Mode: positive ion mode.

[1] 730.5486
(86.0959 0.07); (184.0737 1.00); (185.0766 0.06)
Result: Ion formula probably C40H77NO8P+. RT 357 s.
Peaks: 86.0959 = C5H12N+; 184.0737 = C5H15NO4P+

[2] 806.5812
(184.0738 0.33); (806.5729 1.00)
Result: [M+H]+ of PC 38:6, C46H80NO8P. RT 368 s.
Peaks: 184.0738 = C5H15NO4P+; 806.5729 = precursor

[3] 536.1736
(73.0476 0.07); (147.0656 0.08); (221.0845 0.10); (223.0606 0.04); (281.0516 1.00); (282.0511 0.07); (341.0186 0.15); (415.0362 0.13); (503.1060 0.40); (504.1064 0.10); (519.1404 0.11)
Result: Reads as siloxane background ion. RT 372 s.

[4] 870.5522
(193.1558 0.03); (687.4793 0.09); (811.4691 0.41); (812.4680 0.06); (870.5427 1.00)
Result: [M+Na]+ of C44H82NO12P; a weak lead is CCCCCCCCCCCCCCCC(=O)OCC(COP(=O)([O-])OCC[N+](C)(C)C)OC(=O)CCCC=CCC1C(O)CC(O)OC1C=CC(O)CCCCC or something close to it. Likely class: Glycerophospholipids. RT 373 s.
Peaks: 193.1558 = C11H22NaO+; 811.4691 = C41H73NaO12P+ loss of C3H9N; 812.4680 = C40H72NNaO12P+ loss of C4H10; 870.5427 = precursor
Chance of each structure for C44H82NO12P [M+Na]+: CCCCCCCCCCCCCCCC(=O)OCC(COP(=O)([O-])OCC[N+](C)(C)C)OC(=O)CCCC=CCC1C(O)CC(O)OC1C=CC(O)CCCCC, p=0.35; CCCCCCCCCCCCCCCC(=O)OC(COC(=O)CCCC=CCC1C(O)CC(O)OC1C=CC(O)CCCCC)COP(=O)([O-])OCC[N+](C)(C)C, p=0.10; CCCCCCCCCCCCCCCC(=O)OCC(COP(=O)([O-])OCC[N+](C)(C)C)OC(=O)CCCCC(=O)CC1C(O)CC(O)C1C=CC(O)CCCCC, p=0.09; CCCCCCCCCCCCCCCC(=O)OC(COC(=O)CCCCC(=O)CC1C(O)CC(O)C1C=CC(O)CCCCC)COP(=O)([O-])OCC[N+](C)(C)C, p=0.04; other, p=0.42

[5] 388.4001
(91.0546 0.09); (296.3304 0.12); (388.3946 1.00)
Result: [M]+ of C27H50N: N-Benzyldimethylstearyl ammonium, CCCCCCCCCCCCCCCCCC[N+](C)(C)Cc1ccccc1, or an isomer much like it. RT 376 s.
Peaks: 91.0546 = C7H7+; 296.3304 = C20H42N+ loss of C7H8; 388.3946 = precursor
Chance of each structure for C27H50N [M]+: N-Benzyldimethylstearyl ammonium, CCCCCCCCCCCCCCCCCC[N+](C)(C)Cc1ccccc1, p=0.96; other, p=0.04

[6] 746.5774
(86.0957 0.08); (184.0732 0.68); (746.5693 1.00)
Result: Ion C41H81NO8P+, likely [M+H]+ of C41H80NO8P; structure open. Likely class: Glycerophospholipids. RT 383 s.
Peaks: 86.0957 = C5H12N+; 184.0732 = C5H15NO4P+; 746.5693 = precursor

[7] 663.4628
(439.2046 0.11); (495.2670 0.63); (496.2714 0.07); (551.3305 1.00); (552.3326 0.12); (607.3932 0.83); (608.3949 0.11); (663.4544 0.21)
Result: Likely Tris(2,4-di-tert-butylphenyl)phosphate, CC(C)(C)c1ccc(OP(=O)(Oc2ccc(C(C)(C)C)cc2C(C)(C)C)Oc2ccc(C(C)(C)C)cc2C(C)(C)C)c(C(C)(C)C)c1 or a close isomer (C42H63O4P, [M+H]+). RT 391 s.
Peaks: 439.2046 = C26H32O4P+; 495.2670 = C30H40O4P+; 551.3305 = C34H48O4P+; 607.3932 = C38H56O4P+ loss of C4H8; 663.4544 = precursor
Chance of each structure for C42H63O4P [M+H]+: Tris(2,4-di-tert-butylphenyl)phosphate, CC(C)(C)c1ccc(OP(=O)(Oc2ccc(C(C)(C)C)cc2C(C)(C)C)Oc2ccc(C(C)(C)C)cc2C(C)(C)C)c(C(C)(C)C)c1, p=0.41; other, p=0.59

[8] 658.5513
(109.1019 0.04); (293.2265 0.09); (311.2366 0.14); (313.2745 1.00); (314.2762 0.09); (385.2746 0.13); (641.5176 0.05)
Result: Ion C41H72NO5+, likely [M+NH4]+ of C41H68O5; structure open. Likely class: Glycerolipids. RT 400 s.
Peaks: 109.1019 = C8H13+; 293.2265 = C22H29+; 311.2366 = C22H31O+; 313.2745 = C19H37O3+; 385.2746 = C25H37O3+; 641.5176 = C41H69O5+ loss of NH3

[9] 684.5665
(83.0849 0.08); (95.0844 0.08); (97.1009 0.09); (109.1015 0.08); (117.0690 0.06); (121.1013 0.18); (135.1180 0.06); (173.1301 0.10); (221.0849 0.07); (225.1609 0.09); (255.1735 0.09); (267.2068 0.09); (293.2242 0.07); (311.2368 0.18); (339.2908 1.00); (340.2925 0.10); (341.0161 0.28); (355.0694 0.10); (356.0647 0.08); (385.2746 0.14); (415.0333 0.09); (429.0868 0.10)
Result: Ion C43H74NO5+, likely [M+NH4]+ of C43H70O5; structure open. Likely class: Glycerolipids. A better scan would help confirm this. RT 402 s.
Peaks: 83.0849 = C6H11+; 95.0844 = C7H11+; 97.1009 = C7H13+; 109.1015 = C8H13+; 117.0690 = C9H9+; 121.1013 = C9H13+; 255.1735 = C18H23O+; 293.2242 = C22H29+; 311.2368 = C22H31O+; 339.2908 = C21H39O3+; 385.2746 = C25H37O3+

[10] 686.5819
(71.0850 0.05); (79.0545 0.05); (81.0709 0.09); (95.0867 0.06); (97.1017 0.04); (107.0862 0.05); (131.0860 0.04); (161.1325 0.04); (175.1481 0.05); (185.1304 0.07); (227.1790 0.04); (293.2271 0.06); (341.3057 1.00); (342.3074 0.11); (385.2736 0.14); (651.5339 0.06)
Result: Ion formula probably C43H76NO5+. RT 412 s.
Peaks: 71.0850 = C5H11+; 79.0545 = C6H7+; 81.0709 = C6H9+; 97.1017 = C7H13+; 107.0862 = C8H11+; 131.0860 = C10H11+; 161.1325 = C12H17+; 175.1481 = C13H19+; 227.1790 = C17H23+; 293.2271 = C22H29+; 341.3057 = C21H41O3+; 385.2736 = C25H37O3+; 651.5339 = C43H71O4+ loss of H2O + NH3

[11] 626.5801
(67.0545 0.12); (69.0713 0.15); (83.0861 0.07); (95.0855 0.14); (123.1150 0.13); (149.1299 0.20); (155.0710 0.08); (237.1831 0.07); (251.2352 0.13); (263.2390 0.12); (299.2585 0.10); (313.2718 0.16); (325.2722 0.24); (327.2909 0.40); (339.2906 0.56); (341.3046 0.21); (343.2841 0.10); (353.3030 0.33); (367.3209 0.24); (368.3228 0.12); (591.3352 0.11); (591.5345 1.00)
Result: The ion is C38H76NO5+. A better scan would help confirm this. RT 424 s.
Peaks: 67.0545 = C5H7+; 83.0861 = C6H11+; 95.0855 = C7H11+; 155.0710 = C8H11O3+; 237.1831 = C15H25O2+; 251.2352 = C17H31O+; 299.2585 = C18H35O3+; 313.2718 = C19H37O3+; 325.2722 = C20H37O3+; 339.2906 = C21H39O3+; 341.3046 = C21H41O3+; 343.2841 = C20H39O4+; 353.3030 = C22H41O3+; 367.3209 = C23H43O3+; 591.5345 = C38H71O4+ loss of H2O + NH3

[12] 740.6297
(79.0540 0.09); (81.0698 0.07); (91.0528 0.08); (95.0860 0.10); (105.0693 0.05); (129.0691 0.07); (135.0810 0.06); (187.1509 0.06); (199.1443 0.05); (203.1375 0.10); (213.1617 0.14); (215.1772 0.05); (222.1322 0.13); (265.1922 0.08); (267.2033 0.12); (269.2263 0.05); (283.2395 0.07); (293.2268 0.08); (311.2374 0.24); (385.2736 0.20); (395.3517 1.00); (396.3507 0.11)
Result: Ion C47H82NO5+, likely [M+NH4]+ of C47H78O5; structure open. Likely class: Glycerolipids. A better scan would help confirm this. RT 425 s.
Peaks: 79.0540 = C6H7+; 81.0698 = C6H9+; 95.0860 = C7H11+; 105.0693 = C8H9+; 129.0691 = C10H9+; 135.0810 = C9H11O+; 222.1322 = C9H20NO5+; 269.2263 = C20H29+; 293.2268 = C22H29+; 311.2374 = C22H31O+; 385.2736 = C25H37O3+; 395.3517 = C25H47O3+

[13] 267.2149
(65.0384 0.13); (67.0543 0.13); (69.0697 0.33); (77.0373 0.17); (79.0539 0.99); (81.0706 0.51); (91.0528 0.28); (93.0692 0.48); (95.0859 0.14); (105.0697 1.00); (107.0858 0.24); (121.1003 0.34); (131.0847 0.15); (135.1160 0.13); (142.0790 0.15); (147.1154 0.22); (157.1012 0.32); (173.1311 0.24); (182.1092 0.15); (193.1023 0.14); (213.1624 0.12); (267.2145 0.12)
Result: Low-mass fragments fit 135.1160 C10H15+, 121.1003 C9H13+, 107.0858 C8H11+, 95.0859 C7H11+, 93.0692 C7H9+, 81.0706 C6H9+, 79.0539 C6H7+, 69.0697 C5H9+, 67.0543 C5H7+, 65.0384 C5H5+. RT 433 s.

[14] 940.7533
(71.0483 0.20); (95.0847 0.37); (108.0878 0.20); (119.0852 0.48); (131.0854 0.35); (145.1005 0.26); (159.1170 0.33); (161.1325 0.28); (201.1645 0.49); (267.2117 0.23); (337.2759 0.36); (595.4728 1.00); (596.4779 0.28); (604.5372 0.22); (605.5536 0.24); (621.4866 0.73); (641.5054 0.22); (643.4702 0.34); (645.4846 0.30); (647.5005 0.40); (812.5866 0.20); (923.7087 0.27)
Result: Ion formula probably C61H98NO6+. Likely class: Glycerolipids. A better scan would help confirm this. RT 445 s.
Peaks: 71.0483 = C4H7O+; 95.0847 = C7H11+; 119.0852 = C9H11+; 131.0854 = C10H11+; 145.1005 = C11H13+; 159.1170 = C12H15+; 161.1325 = C12H17+; 201.1645 = C15H21+; 267.2117 = C20H27+; 337.2759 = C24H35N+•; 595.4728 = C39H63O4+; 621.4866 = C41H65O4+; 643.4702 = C43H63O4+; 645.4846 = C43H65O4+; 647.5005 = C43H67O4+; 812.5866 = C52H78NO6+; 923.7087 = C61H95O6+ loss of NH3

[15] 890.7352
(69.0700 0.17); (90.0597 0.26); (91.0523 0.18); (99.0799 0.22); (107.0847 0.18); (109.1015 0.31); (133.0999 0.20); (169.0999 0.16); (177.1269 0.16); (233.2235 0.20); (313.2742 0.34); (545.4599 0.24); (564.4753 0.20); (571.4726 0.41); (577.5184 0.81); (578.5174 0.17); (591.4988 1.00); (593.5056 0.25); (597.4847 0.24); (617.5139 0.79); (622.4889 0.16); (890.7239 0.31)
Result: Ion formula probably C57H96NO6+. Likely class: Glycerolipids. A better scan would help confirm this. RT 451 s.
Peaks: 69.0700 = C5H9+; 99.0799 = C6H11O+; 107.0847 = C8H11+; 109.1015 = C8H13+; 133.0999 = C10H13+; 169.0999 = C13H13+; 177.1269 = C12H17O+; 313.2742 = C19H37O3+; 545.4599 = C38H59NO+•; 564.4753 = C38H62NO2+; 571.4726 = C37H63O4+; 577.5184 = C37H69O4+; 578.5174 = C36H68NO4+; 591.4988 = C37H67O5+; 597.4847 = C39H65O4+; 617.5139 = C39H69O5+; 890.7239 = precursor

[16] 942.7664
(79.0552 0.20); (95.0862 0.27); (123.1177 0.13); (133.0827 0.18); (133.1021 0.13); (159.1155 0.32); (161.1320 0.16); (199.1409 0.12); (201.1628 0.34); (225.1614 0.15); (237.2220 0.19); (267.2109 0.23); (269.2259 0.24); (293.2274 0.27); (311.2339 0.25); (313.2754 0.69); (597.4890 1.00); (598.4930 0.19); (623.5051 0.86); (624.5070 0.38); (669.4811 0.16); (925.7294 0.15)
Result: Ion formula probably C61H100NO6+. Likely class: Glycerolipids. RT 455 s.
Peaks: 79.0552 = C6H7+; 95.0862 = C7H11+; 123.1177 = C9H15+; 161.1320 = C12H17+; 201.1628 = C15H21+; 237.2220 = C16H29O+; 267.2109 = C20H27+; 269.2259 = C20H29+; 293.2274 = C22H29+; 597.4890 = C39H65O4+; 925.7294 = C61H97O6+ loss of NH3

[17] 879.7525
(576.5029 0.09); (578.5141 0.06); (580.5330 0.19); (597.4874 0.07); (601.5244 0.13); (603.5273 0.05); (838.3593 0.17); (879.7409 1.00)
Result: Ion formula probably C57H99O6+. RT 474 s.

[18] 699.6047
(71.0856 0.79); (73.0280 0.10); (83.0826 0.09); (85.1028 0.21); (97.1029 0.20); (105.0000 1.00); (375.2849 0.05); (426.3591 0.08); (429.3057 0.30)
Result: Ion formula probably C42H83O5S+. RT 502 s.
Peaks: 71.0856 = C5H11+; 73.0280 = C3H5O2+; 105.0000 = C3H5O2S+; 429.3057 = C24H45O4S+
Chance of each structure for C42H82O5S [M+H]+: octadecyl 3-(3-octadecoxy-3-oxopropyl)sulfinylpropanoate, CCCCCCCCCCCCCCCCCCOC(=O)CCS(=O)CCC(=O)OCCCCCCCCCCCCCCCCCC, p=0.09; CCCCCCCCCCCCCCCCCCOC(=O)CCSCCC(=O)OCCCCCCCCCCCCCCCCCCO (in silico), p=0.04; CC(C)CCCCCCCCCCCCCCCOC(=O)CC[S+]([O-])CCC(=O)OCCCCCCCCCCCCCCCC(C)C (in silico), p=0.04; other, p=0.83

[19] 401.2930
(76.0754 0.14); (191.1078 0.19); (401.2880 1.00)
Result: Ion formula probably C20H42NaO6+. This ion alone may not settle the call. RT 554 s.

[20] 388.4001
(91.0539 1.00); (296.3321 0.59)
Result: [M]+ of C27H50N: N-Benzyldimethylstearyl ammonium, CCCCCCCCCCCCCCCCCC[N+](C)(C)Cc1ccccc1, or an isomer much like it. Likely class: Benzene and substituted derivatives. RT 597 s.
Peaks: 91.0539 = C7H7+; 296.3321 = C20H42N+ loss of C7H8
Chance of each structure for C27H50N [M]+: N-Benzyldimethylstearyl ammonium, CCCCCCCCCCCCCCCCCC[N+](C)(C)Cc1ccccc1, p=0.96; other, p=0.04

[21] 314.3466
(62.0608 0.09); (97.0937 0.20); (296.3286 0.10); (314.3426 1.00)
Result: Ion formula probably C20H44NO+. A better scan would help confirm this. RT 613 s.

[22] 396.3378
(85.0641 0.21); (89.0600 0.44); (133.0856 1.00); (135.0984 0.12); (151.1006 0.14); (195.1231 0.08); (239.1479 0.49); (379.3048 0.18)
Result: [M+NH4]+ of C20H42O6; a weak lead is 2-[2-[2-[2-(2-decoxyethoxy)ethoxy]ethoxy]ethoxy]ethanol, CCCCCCCCCCOCCOCCOCCOCCOCCO or something close to it. Likely class: Organooxygen compounds. RT 652 s.
Peaks: 85.0641 = C5H9O+; 89.0600 = C4H9O2+; 133.0856 = C6H13O3+; 195.1231 = C8H19O5+; 239.1479 = C10H23O6+; 379.3048 = C20H43O6+ loss of NH3
Chance of each structure for C20H42O6 [M+NH4]+: 2-[2-[2-[2-(2-decoxyethoxy)ethoxy]ethoxy]ethoxy]ethanol, CCCCCCCCCCOCCOCCOCCOCCOCCO, p=0.34; CCCCC(C)CCCCOCCOCCOCCOCCOCCO, p=0.06; CCCCCC(CCC)COCCOCCOCCOCCOCCO, p=0.04; other, p=0.56

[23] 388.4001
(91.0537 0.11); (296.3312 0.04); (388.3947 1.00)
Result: [M]+ of C27H50N: N-Benzyldimethylstearyl ammonium, CCCCCCCCCCCCCCCCCC[N+](C)(C)Cc1ccccc1, or an isomer much like it. Likely class: Benzene and substituted derivatives. RT 663 s.
Peaks: 91.0537 = C7H7+; 296.3312 = C20H42N+ loss of C7H8; 388.3947 = precursor
Chance of each structure for C27H50N [M]+: N-Benzyldimethylstearyl ammonium, CCCCCCCCCCCCCCCCCC[N+](C)(C)Cc1ccccc1, p=0.96; other, p=0.04

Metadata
Instrument: 6560 Q-TOF LC/MS
Study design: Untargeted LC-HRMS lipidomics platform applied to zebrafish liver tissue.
Run type: pooled QC
Data set: Lipidomics of zebrafish liver tissues
